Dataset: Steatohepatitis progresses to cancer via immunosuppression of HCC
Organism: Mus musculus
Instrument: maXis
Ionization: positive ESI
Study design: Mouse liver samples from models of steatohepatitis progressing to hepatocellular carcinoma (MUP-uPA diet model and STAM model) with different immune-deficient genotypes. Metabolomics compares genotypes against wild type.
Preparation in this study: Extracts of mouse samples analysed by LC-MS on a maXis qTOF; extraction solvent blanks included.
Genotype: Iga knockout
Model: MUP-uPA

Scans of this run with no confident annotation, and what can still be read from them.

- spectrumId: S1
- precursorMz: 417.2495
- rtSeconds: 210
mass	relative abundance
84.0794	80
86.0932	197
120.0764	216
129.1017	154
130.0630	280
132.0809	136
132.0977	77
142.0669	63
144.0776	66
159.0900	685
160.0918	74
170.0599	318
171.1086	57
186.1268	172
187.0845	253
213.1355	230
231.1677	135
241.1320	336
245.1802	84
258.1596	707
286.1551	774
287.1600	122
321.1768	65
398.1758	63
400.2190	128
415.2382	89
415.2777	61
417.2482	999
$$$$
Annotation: Tentatively CCC(C)C(NC(=O)C(NC(=O)C(N)Cc1c[nH]c2ccccc12)C(C)C)C(=O)O or a related isomer (C22H32N4O4, [M+H]+). Confidence 0.51.
Assigned peaks: 120.0764 C3H10N3O2+; 129.1017 C6H13N2O+; 132.0809 C9H10N+; 159.0900 C10H11N2+; 170.0599 C11H8NO+; 186.1268 C13H16N+; 241.1320 C15H17N2O+; 258.1596 C15H20N3O+; 286.1551 C18H22O3+•; 417.2482 precursor
Ranked candidates for C22H32N4O4 [M+H]+: CC(C)CC(NC(=O)C(NC(=O)C(N)Cc1c[nH]c2ccccc12)C(C)C)C(=O)O 0.14; CCC(C)C(NC(=O)C(NC(=O)C(N)Cc1c[nH]c2ccccc12)C(C)C)C(=O)O 0.10; none of these 0.76

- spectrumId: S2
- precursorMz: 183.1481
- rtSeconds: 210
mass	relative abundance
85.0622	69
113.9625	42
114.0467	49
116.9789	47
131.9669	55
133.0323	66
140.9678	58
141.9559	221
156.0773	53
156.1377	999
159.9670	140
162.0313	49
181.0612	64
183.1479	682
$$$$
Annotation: Ion C10H19N2O+, likely [M+H]+ of C10H18N2O; structure open. Confidence 0.88.
Assigned peaks: 156.1377 C9H18NO+; 183.1479 precursor

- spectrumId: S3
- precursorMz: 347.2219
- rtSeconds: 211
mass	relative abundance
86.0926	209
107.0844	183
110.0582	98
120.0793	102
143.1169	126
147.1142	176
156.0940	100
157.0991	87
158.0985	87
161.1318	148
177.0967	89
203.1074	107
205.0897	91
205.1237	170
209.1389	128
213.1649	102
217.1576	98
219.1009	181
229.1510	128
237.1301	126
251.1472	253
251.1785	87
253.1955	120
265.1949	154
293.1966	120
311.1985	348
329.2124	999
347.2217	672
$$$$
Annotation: Mass differences fit 2 H2O to 311.1985. Fragments with one fitting formula: 161.1318 C12H17+, 143.1169 C7H15N2O+.

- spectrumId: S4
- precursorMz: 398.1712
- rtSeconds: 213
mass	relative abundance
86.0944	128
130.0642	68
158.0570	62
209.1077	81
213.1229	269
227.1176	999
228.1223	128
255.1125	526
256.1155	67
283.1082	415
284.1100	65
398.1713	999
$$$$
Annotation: Ion C21H24N3O5+, likely [M+H]+ of C21H23N3O5; structure open. Confidence 0.83.
Assigned peaks: 130.0642 C9H8N+; 213.1229 C10H17N2O3+; 227.1176 C14H15N2O+; 255.1125 C15H15N2O2+; 283.1082 C19H13N3+•; 398.1713 precursor
Ranked candidates for C21H23N3O5 [M+H]+: O=C(Cc1c[nH]c2ccccc12)C(=O)N1CCCC1C(=O)N1CCCC1C(=O)O (in silico) 0.21; none of these 0.79

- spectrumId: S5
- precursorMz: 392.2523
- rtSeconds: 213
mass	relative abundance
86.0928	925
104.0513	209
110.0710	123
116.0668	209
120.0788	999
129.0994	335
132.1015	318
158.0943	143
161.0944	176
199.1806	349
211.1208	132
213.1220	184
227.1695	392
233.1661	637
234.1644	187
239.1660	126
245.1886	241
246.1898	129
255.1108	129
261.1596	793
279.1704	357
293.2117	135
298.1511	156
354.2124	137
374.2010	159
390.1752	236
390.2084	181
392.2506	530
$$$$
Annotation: Fragments with one fitting formula: 132.1015 C6H14NO2+, 110.0710 C5H8N3+.

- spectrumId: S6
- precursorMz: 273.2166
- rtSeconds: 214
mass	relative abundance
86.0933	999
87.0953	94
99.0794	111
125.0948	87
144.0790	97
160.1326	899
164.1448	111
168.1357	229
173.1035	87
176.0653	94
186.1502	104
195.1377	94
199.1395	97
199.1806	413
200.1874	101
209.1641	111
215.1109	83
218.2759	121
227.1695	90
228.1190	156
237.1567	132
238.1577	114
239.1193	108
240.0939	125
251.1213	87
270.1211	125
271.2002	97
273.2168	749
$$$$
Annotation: Ion formula probably C14H29N2O3+. This scan alone may not settle the call.

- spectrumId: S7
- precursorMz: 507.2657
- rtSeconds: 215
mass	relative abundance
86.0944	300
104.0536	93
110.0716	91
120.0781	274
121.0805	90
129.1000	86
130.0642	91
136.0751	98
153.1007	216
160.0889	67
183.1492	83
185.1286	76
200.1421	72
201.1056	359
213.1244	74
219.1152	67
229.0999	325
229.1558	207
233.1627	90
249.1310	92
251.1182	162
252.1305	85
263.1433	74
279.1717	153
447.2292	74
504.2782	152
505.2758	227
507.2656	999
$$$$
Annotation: Fragments with one fitting formula: 136.0751 C8H10NO+, 130.0642 C9H8N+. Possible markers: 136.0751 (tyrosine immonium), 130.0642 (indole methylene).

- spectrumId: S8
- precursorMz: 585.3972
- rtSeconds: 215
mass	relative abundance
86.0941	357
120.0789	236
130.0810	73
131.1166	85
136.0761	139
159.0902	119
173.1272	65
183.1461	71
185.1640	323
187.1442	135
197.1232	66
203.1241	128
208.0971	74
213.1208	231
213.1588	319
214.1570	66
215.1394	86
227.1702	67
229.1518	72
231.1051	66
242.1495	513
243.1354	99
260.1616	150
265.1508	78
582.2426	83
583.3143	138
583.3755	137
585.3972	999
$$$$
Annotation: Ion formula probably C28H53N6O7+. Confidence 0.69.
Assigned peaks: 131.1166 C6H15N2O+; 159.0902 C10H11N2+; 173.1272 C8H17N2O2+; 185.1640 C10H21N2O+; 197.1232 C5H17N4O4+; 203.1241 C6H15N6O2+; 213.1208 C8H15N5O2+•; 213.1588 C11H21N2O2+; 242.1495 C11H20N3O3+; 243.1354 C14H17N3O+•; 260.1616 C14H20N4O+•; 585.3972 precursor
Ranked candidates for C28H52N6O7 [M+H]+: CC(C)CC(N)C(=O)NC(C(=O)NC(CCC(N)=O)C(=O)NC(CC(C)C)C(=O)NC(CC(C)C)C(=O)O)C(C)C 0.22; CCC(C)C(NC(=O)C(C)NC(=O)CN)C(=O)NC(C(=O)NC(C(=O)NC(CC(C)C)C(=O)O)C(C)C)C(C)CC 0.09; CCCC(N)C(=O)NC(C(=O)NC(CC(C)C)C(=O)NC(CCC(N)=O)C(=O)NC(CC(C)C)C(=O)O)C(C)CC (in silico) 0.04; none of these 0.65

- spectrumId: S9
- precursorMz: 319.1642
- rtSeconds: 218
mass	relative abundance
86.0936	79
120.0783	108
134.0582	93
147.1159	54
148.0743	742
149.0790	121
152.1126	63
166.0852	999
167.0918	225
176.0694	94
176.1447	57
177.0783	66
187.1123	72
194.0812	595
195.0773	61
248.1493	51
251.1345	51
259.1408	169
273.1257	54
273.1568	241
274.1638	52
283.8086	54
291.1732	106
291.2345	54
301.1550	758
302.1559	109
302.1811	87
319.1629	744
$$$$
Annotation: Ion C17H23N2O4+, likely [M+H]+ of C17H22N2O4; structure open. This scan alone may not settle the call. Confidence 0.77.
Assigned peaks: 147.1159 C11H15+; 148.0743 C9H10NO+; 166.0852 C9H12NO2+; 176.0694 C10H10NO2+; 194.0812 C10H12NO3+; 319.1629 precursor
Ranked candidates for C17H22N2O4 [M+H]+: CCc1c(Cc2[nH]c(C(=O)O)c(C)c2CC)[nH]c(C(=O)O)c1C 0.11; none of these 0.89

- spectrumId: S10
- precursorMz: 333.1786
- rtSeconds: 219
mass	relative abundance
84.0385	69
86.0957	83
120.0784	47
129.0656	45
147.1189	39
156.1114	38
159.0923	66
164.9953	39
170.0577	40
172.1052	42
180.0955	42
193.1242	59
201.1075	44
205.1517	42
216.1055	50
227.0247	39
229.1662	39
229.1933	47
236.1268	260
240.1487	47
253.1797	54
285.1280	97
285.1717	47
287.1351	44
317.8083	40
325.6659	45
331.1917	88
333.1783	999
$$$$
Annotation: Ion formula probably C16H26N2NaO4+.

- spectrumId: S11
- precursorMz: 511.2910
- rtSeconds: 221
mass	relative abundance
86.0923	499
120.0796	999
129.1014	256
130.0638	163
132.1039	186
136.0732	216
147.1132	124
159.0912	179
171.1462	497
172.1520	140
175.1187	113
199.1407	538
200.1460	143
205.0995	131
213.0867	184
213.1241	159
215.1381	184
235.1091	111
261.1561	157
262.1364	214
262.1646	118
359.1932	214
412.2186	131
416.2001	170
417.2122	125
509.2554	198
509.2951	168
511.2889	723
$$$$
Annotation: Fragments with one fitting formula: 159.0912 C10H11N2+, 129.1014 C6H13N2O+. Possible markers: 159.0912 (tryptophan immonium).

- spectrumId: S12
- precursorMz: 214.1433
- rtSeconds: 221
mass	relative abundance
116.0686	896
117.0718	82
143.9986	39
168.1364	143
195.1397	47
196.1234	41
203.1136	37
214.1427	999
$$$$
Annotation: Ion formula C11H20NO3+; adduct and structure open. This scan alone may not settle the call.

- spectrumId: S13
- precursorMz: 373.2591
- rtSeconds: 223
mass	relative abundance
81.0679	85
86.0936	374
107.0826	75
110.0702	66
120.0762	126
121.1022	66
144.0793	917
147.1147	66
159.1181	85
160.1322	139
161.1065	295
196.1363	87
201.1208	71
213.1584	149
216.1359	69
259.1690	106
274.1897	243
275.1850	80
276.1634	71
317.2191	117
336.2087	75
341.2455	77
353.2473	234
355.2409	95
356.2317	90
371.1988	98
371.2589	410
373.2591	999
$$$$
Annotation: Ion C21H33N4O2+, likely [M+H]+ of C21H32N4O2; structure open. This scan alone may not settle the call. Confidence 0.84.
Assigned peaks: 110.0702 C5H8N3+; 120.0762 C3H10N3O2+; 144.0793 C10H10N+; 160.1322 C8H18NO2+; 161.1065 C10H13N2+; 213.1584 C11H21N2O2+; 259.1690 C17H23O2+; 274.1897 C16H24N3O+; 275.1850 C15H23N4O+; 356.2317 C21H30N3O2+; 373.2591 precursor

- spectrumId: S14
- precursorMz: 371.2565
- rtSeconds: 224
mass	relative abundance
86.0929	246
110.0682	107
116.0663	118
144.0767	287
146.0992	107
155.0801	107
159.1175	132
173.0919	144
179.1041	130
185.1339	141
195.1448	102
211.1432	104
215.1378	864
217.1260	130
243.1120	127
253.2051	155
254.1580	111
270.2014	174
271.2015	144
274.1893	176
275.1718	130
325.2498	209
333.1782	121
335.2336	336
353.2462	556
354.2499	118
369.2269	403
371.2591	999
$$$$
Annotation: Mass differences fit 2 H2O to 335.2336, CH2O2 to 325.2498.

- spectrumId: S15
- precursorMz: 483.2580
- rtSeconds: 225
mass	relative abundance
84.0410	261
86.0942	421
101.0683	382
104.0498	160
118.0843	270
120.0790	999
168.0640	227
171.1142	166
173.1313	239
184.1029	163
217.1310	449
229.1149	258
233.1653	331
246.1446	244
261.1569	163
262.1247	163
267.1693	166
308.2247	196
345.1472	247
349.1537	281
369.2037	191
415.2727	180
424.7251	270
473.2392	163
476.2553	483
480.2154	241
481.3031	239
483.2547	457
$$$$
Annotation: Fragments with one fitting formula: 173.1313 C13H17+.
